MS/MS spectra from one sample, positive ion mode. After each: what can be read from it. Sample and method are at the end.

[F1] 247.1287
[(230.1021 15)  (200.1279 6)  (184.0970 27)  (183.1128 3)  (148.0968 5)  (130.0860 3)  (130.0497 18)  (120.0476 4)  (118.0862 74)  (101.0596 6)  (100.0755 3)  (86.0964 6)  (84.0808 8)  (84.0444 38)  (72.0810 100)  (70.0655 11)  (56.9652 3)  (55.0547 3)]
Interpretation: Tentatively gamma-glutamylvaline, CC(C)C(NC(=O)CCC(N)C(=O)O)C(=O)O (C10H18N2O5, [M+H]+). Class: Carboxylic acids and derivatives. Confidence 0.69. Elutes at 0.4 min.
Assigned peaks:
- 230.1021 = C10H16NO5+ loss of NH3
- 184.0970 = C9H14NO3+ loss of CH5NO2
- 148.0968 = C6H14NO3+ loss of C4H5NO2
- 130.0497 = C5H8NO3+
- 118.0862 = C5H12NO2+
- 101.0596 = C5H9O2+
- 86.0964 = C5H12N+
- 84.0808 = C5H10N+
- 84.0444 = C4H6NO+
- 72.0810 = C4H10N+
- 70.0655 = C4H8N+
Chance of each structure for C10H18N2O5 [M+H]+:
- gamma-glutamylvaline, CC(C)C(NC(=O)CCC(N)C(=O)O)C(=O)O, p=0.69
- 2-amino-5-[[(1S)-1-carboxybutyl]amino]-5-oxopentanoic acid, CCCC(NC(=O)CCC(N)C(=O)O)C(=O)O, p=0.04
- something else, p=0.27

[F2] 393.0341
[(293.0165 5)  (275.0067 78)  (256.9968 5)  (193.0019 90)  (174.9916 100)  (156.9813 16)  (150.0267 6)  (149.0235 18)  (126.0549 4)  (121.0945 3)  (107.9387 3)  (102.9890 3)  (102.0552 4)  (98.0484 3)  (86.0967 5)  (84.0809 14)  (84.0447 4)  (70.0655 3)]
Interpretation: Tentative formulas, best first: C11H13N4O10S+ (89% of fragment height). The first would be C11H12N4O10S as [M+H]+. Assuming C11H13N4O10S+: fragment formulas: 149.0235 C8H5O3+, 84.0809 C5H10N+. Elutes at 0.4 min.

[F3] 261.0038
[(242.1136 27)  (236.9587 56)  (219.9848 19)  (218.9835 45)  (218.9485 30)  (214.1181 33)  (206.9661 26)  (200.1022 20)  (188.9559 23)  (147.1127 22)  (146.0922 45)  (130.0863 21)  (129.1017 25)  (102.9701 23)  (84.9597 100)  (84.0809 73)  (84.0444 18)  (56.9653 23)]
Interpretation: Low-mass fragments fit 84.0444 C4H6NO+. Elutes at 0.3 min.

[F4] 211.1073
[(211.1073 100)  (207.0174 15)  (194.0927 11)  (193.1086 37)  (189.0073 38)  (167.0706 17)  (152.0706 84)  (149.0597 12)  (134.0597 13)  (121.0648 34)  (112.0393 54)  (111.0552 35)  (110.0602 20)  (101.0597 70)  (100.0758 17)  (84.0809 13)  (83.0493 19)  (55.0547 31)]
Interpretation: Tentative composition C10H15N2O3+. Confidence 0.69. Elutes at 0.4 min.
Assigned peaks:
- 211.1073 = precursor
- 167.0706 = C9H11O3+ loss of CH4N2
- 152.0706 = C8H10NO2+ loss of C2H5NO
- 149.0597 = C9H9O2+ loss of CH6N2O
- 134.0597 = C8H8NO+ loss of C2H7NO2
- 121.0648 = C8H9O+ loss of C2H6N2O2
- 112.0393 = C5H6NO2+ loss of C5H9NO
- 111.0552 = C5H7N2O+
- 110.0602 = C6H8NO+
- 101.0597 = C5H9O2+
- 100.0758 = C5H10NO+
- 84.0809 = C5H10N+
- 83.0493 = C5H7O+
- 55.0547 = C4H7+

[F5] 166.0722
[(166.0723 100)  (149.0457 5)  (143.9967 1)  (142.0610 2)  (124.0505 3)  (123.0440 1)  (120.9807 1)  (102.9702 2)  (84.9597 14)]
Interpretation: The ion is C6H8N5O+. Elutes at 0.3 min.

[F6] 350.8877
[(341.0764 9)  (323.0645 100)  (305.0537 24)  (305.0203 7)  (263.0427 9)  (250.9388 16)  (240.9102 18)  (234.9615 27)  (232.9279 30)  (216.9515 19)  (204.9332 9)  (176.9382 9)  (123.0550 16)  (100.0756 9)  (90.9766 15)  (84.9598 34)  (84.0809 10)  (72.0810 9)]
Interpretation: Low-mass fragments fit 123.0550 C6H7N2O+, 100.0756 C5H10NO+, 84.0809 C5H10N+, 72.0810 C4H10N+. Elutes at 0.3 min.

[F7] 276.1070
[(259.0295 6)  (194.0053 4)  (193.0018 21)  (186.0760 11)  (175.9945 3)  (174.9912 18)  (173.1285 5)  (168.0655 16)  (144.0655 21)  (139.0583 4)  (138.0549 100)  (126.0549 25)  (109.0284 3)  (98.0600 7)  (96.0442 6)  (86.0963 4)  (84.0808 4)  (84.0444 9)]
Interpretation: Tentatively N-Acetylmuramic Acid, CC(=O)NC1C(O)OC(CO)C(O)C1OC(C)C(=O)O (C11H19NO8, [M+H-H2O]+). Class: Organooxygen compounds. Confidence 0.70. Elutes at 0.4 min.
Assigned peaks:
- 186.0760 = C8H12NO4+ loss of C3H6O3
- 168.0655 = C8H10NO3+
- 144.0655 = C6H10NO3+
- 138.0549 = C7H8NO2+
- 126.0549 = C6H8NO2+
- 98.0600 = C5H8NO+
- 96.0442 = C5H6NO+
- 84.0444 = C4H6NO+
Chance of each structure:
- N-Acetylmuramic Acid, CC(=O)NC1C(O)OC(CO)C(O)C1OC(C)C(=O)O as [M+H-H2O]+, p=0.70
- CC(O)=NC1C2OCC(O2)C(O)C1OC(C)C(=O)O as [M+H]+, p=0.17
- something else, p=0.13

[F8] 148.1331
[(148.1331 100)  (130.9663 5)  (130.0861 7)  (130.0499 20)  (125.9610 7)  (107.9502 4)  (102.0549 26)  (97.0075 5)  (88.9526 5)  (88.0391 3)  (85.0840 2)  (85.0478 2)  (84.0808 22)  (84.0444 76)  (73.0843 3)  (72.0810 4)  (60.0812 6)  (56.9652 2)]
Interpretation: Tentative composition C7H18NO2+. Elutes at 0.4 min.

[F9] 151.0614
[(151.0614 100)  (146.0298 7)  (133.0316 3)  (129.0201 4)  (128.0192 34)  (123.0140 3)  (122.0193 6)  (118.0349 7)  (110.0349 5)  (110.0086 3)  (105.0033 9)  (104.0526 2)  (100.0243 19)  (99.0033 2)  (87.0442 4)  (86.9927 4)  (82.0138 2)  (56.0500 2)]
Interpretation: Tentative composition C5H12NO2S+. What was isolated is the M+1 isotope of that ion. Elutes at 0.4 min.

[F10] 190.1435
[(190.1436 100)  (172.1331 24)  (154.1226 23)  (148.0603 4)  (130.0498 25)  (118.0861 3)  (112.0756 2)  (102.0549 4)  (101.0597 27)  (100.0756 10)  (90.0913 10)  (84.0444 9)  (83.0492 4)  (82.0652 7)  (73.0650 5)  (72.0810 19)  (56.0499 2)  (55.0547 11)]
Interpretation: Likely formula C9H19NO3 ([M+H]+, ion C9H20NO3+). Confidence 0.87. Elutes at 0.4 min.
Assigned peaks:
- 190.1436 = precursor
- 172.1331 = C9H18NO2+ loss of H2O
- 154.1226 = C9H16NO+ loss of 2 H2O
- 118.0861 = C5H12NO2+ loss of C4H8O
- 112.0756 = C6H10NO+ loss of C3H10O2
- 102.0549 = C4H8NO2+ loss of C5H12O
- 101.0597 = C5H9O2+ loss of C4H11NO
- 100.0756 = C5H10NO+ loss of C4H10O2
- 90.0913 = C4H12NO+
- 84.0444 = C4H6NO+
- 83.0492 = C5H7O+
- 82.0652 = C5H8N+
- 73.0650 = C4H9O+
- 72.0810 = C4H10N+
- 56.0499 = C3H6N+
- 55.0547 = C4H7+

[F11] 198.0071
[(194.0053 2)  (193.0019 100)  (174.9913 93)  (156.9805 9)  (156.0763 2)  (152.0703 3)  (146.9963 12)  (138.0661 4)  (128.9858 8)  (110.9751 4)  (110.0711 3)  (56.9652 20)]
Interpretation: Likely calcium adduct ion: CaC6H8NO4+. Confidence 0.94. Elutes at 0.4 min.

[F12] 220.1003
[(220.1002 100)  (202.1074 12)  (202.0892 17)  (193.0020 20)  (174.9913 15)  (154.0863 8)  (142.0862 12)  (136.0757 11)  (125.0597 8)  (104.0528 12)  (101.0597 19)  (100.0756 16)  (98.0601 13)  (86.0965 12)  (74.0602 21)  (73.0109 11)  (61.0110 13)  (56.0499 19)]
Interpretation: Likely formula C9H17NO3S ([M+H]+, ion C9H18NO3S+). Class: Carboxylic acids and derivatives. This scan alone may not settle the call. Confidence 0.83. Elutes at 0.3 min.
Assigned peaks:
- 220.1002 = precursor
- 202.0892 = C9H16NO2S+ loss of H2O
- 154.0863 = C8H12NO2+ loss of CH6OS
- 142.0862 = C7H12NO2+ loss of C2H6OS
- 136.0757 = C8H10NO+ loss of CH8O2S
- 125.0597 = C7H9O2+ loss of C2H9NOS
- 104.0528 = C4H10NS+
- 101.0597 = C5H9O2+
- 100.0756 = C5H10NO+
- 98.0601 = C5H8NO+
- 86.0965 = C5H12N+
- 74.0602 = C3H8NO+
- 73.0109 = C3H5S+
- 61.0110 = C2H5S+
- 56.0499 = C3H6N+

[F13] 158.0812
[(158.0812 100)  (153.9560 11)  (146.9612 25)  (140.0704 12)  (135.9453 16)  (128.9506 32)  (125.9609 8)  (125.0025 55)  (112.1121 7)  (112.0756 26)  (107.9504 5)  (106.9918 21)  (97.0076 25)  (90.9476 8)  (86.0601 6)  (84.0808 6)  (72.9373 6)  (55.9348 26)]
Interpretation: Tentative composition C7H12NO3+. Some main peaks are unassigned, so the spectrum may be mixed. Elutes at 0.4 min.

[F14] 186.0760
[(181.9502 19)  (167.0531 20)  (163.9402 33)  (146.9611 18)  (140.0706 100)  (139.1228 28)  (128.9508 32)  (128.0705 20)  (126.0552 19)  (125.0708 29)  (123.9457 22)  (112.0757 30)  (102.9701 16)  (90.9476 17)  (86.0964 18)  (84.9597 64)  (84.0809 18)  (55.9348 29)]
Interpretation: The ion is C8H12NO4+. Elutes at 0.4 min.

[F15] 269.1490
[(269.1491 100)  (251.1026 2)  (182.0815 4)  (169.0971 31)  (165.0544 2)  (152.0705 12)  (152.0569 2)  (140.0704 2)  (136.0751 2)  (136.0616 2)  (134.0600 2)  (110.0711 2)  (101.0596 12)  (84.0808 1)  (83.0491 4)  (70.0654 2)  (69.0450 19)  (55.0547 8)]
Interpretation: Tentative composition C13H21N2O4+. This spectrum alone may not be enough to confirm it. Confidence 0.81. Elutes at 0.5 min.
Assigned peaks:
- 269.1491 = precursor
- 182.0815 = C9H12NO3+ loss of C4H9NO
- 169.0971 = C8H13N2O2+
- 165.0544 = C9H9O3+
- 152.0705 = C8H10NO2+
- 140.0704 = C7H10NO2+
- 136.0751 = C8H10NO+
- 134.0600 = C8H8NO+
- 101.0596 = C5H9O2+
- 83.0491 = C5H7O+
- 70.0654 = C4H8N+
- 69.0450 = C3H5N2+
- 55.0547 = C4H7+

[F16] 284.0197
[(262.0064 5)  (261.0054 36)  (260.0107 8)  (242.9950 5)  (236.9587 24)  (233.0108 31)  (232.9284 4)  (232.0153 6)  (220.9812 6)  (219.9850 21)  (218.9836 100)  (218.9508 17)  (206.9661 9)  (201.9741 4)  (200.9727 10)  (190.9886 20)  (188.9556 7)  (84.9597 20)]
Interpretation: Likely inorganic or metal-containing ion. Confidence 0.65. Elutes at 0.3 min.

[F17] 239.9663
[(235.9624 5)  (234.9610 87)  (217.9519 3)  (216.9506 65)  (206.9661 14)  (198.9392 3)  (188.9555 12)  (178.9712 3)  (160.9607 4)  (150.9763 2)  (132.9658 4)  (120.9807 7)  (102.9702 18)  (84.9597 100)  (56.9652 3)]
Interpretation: Likely inorganic or metal-containing ion. Confidence 0.80. Elutes at 0.3 min.

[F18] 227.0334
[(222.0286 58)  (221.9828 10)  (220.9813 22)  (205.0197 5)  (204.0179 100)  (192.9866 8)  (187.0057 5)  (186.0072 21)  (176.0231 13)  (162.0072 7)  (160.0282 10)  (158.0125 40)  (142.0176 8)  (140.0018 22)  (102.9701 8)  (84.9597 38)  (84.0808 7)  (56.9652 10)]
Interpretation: Likely calcium adduct ion: CaC7H11N2O4+. Confidence 0.62. Elutes at 0.3 min.

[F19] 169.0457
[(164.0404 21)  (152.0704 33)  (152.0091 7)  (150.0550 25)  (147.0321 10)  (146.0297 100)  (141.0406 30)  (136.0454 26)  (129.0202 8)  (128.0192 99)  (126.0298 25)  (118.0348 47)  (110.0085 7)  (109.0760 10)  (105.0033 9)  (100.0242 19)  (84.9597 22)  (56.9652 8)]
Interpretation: Unknown. Elutes at 0.3 min.

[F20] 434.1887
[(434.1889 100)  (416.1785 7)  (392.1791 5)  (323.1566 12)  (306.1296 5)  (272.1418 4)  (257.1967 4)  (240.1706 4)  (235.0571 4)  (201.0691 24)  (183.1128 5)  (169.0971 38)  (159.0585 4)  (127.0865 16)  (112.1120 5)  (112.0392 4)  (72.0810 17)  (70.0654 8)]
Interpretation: Likely formula C17H31N5O4S2 ([M+H]+, ion C17H32N5O4S2+). Class: Carboxylic acids and derivatives. Confidence 0.87. Elutes at 0.4 min.
Assigned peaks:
- 434.1889 = precursor
- 416.1785 = C17H30N5O3S2+ loss of H2O
- 392.1791 = C15H30N5O3S2+ loss of C2H2O
- 323.1566 = C12H27N4O2S2+
- 306.1296 = C12H24N3O2S2+
- 272.1418 = C12H22N3O2S+
- 257.1967 = C12H25N4O2+
- 240.1706 = C12H22N3O2+
- 183.1128 = C9H15N2O2+
- 169.0971 = C8H13N2O2+
- 159.0585 = C6H11N2OS+
- 127.0865 = C6H11N2O+
- 112.1120 = C7H14N+
- 112.0392 = C5H6NO2+
- 72.0810 = C4H10N+
- 70.0654 = C4H8N+

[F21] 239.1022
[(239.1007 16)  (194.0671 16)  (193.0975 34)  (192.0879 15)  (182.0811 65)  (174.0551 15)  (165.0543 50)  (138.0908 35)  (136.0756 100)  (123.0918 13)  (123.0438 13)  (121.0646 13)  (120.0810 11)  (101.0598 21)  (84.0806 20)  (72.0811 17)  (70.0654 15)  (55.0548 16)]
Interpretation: Likely Gly-Tyr, NCC(=O)NC(Cc1ccc(O)cc1)C(=O)O or a close isomer (C11H14N2O4, [M+H]+). Class: Carboxylic acids and derivatives. Confidence 0.70. Elutes at 0.5 min.
Assigned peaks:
- 239.1007 = precursor
- 193.0975 = C10H13N2O2+ loss of CH2O2
- 182.0811 = C9H12NO3+ loss of C2H3NO
- 174.0551 = C10H8NO2+ loss of CH7NO2
- 165.0543 = C9H9O3+ loss of C2H6N2O
- 138.0908 = C8H12NO+
- 136.0756 = C8H10NO+
- 123.0918 = C7H11N2+
- 123.0438 = C7H7O2+
- 121.0646 = C8H9O+
- 120.0810 = C8H10N+
- 101.0598 = C5H9O2+
- 84.0806 = C5H10N+
- 72.0811 = C4H10N+
- 70.0654 = C4H8N+
- 55.0548 = C4H7+
Chance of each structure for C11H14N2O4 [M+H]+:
- Gly-Tyr, NCC(=O)NC(Cc1ccc(O)cc1)C(=O)O, p=0.70
- something else, p=0.30

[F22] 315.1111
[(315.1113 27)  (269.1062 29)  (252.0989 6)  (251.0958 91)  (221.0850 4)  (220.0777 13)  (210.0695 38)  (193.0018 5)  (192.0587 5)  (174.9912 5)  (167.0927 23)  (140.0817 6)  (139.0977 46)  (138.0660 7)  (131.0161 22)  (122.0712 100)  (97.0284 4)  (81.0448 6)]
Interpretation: Tentative composition C12H19N4O4S+. Confidence 0.64. Elutes at 0.4 min.
Assigned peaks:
- 315.1113 = precursor
- 269.1062 = C11H17N4O2S+ loss of CH2O2
- 251.0958 = C11H15N4OS+ loss of CH2O2 + H2O
- 220.0777 = C10H12N4S+•
- 210.0695 = C9H12N3OS+
- 192.0587 = C9H10N3S+
- 167.0927 = C7H11N4O+
- 140.0817 = C6H10N3O+
- 139.0977 = C6H11N4+
- 138.0660 = C6H8N3O+
- 131.0161 = C5H7O2S+
- 122.0712 = C6H8N3+
- 81.0448 = C4H5N2+
Chance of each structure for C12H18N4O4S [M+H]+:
- CC(=C(CCO)S(=O)O)N(C=O)Cc1cnc(C)nc1N, p=0.12
- something else, p=0.88

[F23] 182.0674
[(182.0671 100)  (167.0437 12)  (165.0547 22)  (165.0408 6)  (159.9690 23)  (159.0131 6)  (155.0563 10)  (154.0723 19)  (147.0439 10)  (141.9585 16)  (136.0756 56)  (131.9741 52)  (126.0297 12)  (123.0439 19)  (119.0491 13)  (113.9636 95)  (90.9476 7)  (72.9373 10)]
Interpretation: Tentative composition C6H8N5O2+. This spectrum alone may not be enough to confirm it. Elutes at 0.4 min.

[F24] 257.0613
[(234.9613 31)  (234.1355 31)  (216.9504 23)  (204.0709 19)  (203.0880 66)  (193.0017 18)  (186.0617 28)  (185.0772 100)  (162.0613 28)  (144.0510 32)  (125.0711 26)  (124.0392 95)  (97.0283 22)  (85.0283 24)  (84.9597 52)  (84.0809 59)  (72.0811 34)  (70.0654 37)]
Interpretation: Low-mass fragments fit 97.0283 C5H5O2+, 85.0283 C4H5O2+, 72.0811 C4H10N+, 70.0654 C4H8N+. Elutes at 0.3 min.

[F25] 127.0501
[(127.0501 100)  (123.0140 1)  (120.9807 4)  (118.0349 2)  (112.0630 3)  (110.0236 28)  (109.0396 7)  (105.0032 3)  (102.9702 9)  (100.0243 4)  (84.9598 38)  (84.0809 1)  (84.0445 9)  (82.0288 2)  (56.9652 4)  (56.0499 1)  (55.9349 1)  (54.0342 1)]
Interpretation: [M+H]+ of C5H6N2O2, probably Thymine, Cc1cnc(O)nc1O. Elutes at 0.4 min.

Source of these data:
Source: Rattus norvegicus
MS platform: maXis
Preparation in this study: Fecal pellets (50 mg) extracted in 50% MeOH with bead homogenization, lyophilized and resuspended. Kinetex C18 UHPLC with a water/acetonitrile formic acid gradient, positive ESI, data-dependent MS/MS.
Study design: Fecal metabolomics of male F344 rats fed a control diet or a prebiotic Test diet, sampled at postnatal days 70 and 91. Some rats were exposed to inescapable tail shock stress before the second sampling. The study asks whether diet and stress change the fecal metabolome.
Material: feces
Method: C18 reverse-phase LC-MS/MS, positive polarity
Title: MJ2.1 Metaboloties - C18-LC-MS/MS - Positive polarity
